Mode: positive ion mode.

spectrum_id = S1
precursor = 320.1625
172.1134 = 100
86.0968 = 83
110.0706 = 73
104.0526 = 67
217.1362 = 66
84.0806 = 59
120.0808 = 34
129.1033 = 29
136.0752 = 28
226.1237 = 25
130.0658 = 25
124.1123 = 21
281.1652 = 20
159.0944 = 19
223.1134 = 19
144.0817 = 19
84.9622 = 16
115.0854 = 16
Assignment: Ion formula probably C16H22N3O4+. This scan alone may not settle the call. RT = 135 s

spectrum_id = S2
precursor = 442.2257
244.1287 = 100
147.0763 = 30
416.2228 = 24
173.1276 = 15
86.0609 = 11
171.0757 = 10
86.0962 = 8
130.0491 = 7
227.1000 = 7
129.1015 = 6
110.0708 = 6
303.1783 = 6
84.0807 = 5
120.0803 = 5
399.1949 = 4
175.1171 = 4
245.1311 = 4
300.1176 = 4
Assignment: Small ions: 171.0757 C7H11N2O3+, 147.0763 C5H11N2O3+, 86.0609 C4H8NO+. RT = 136 s

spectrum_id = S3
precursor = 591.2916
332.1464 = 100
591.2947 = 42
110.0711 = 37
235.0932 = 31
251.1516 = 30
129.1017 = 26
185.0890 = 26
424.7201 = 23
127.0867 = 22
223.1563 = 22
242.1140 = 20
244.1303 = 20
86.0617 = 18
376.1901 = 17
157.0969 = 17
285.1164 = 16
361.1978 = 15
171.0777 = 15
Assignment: Small ions: 110.0711 C5H8N3+. RT = 137 s

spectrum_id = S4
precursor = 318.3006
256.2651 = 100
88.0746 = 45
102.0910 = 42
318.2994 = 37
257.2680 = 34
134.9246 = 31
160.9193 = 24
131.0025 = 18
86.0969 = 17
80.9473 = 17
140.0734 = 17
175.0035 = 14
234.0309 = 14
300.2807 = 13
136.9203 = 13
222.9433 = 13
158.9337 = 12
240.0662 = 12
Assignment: Ion formula probably C18H40NO3+. Much of the strong signal is not assigned to this ion. RT = 257 s

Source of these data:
Instrument: maXis
Preparation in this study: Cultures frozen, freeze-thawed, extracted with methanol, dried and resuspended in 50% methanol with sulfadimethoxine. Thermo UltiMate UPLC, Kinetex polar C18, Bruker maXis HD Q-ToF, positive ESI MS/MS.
Extract: methanol
Medium: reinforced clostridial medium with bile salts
Strain: Propionibacterium acnes HL078PA1
Run type: medium control
Time: 72 h anaerobic incubation
Method: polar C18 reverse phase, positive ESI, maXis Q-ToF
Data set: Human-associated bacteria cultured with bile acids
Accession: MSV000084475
